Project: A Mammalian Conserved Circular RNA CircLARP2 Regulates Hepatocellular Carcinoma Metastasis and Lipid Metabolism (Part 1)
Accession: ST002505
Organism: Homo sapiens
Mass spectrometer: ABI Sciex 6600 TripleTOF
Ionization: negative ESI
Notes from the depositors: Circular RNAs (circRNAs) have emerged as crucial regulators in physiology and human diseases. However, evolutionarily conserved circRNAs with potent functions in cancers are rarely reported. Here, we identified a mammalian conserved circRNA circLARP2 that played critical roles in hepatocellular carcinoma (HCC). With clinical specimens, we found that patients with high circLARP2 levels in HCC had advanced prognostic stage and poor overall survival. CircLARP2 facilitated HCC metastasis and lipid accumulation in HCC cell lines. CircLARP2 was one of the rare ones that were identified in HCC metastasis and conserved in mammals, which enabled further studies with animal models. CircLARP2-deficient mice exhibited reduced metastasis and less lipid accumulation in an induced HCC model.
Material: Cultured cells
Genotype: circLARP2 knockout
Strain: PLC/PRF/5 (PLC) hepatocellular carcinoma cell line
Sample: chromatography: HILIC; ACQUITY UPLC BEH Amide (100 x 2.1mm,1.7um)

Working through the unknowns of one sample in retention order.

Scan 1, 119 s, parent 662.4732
{"peaks": [[115.041, 164, "C5H7O3-"], [171.103, 164, "C9H15O3-"], [174.058, 164], [192.039, 164], [199.145, 164], [201.111, 164, "C10H17O4-"], [227.201, 999, "C14H27O2-"], [229.198, 164], [255.225, 164], [281.246, 164, "C18H33O2-"], [283.271, 313], [287.122, 164], [287.149, 313], [365.111, 164], [452.265, 164], [462.301, 477, "C23H45NO6P-"], [463.314, 164], [478.280, 164]]}
Annotation?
Best ion formula, uncertain: C35H69NO8P-. The spectrum may be mixed.

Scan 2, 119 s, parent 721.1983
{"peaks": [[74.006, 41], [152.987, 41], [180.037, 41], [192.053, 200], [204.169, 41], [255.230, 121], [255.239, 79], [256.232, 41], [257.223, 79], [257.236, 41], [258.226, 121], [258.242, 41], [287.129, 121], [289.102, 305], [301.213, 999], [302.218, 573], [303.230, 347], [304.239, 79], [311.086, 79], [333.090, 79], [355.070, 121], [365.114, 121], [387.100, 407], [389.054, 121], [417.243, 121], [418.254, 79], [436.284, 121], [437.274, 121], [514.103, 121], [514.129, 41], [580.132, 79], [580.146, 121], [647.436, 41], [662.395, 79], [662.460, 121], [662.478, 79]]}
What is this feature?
Best ion formula, uncertain: C30H34BrN12O5-. This scan alone may not settle the call. The spectrum may be mixed.

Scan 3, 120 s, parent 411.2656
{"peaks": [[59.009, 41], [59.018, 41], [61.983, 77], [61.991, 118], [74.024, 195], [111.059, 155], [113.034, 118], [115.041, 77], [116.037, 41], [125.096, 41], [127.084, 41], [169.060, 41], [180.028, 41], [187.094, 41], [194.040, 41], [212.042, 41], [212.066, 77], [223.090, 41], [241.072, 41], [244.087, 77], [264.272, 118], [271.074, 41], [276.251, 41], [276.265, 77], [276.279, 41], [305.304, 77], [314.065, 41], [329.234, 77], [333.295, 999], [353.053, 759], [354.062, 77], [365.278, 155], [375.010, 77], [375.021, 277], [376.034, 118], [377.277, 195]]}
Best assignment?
Losses from the precursor: H2S to 377.277. By mass alone: 113.034 C4H5N2O2-, 74.024 C2H4NO2-. No confident formula. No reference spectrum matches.
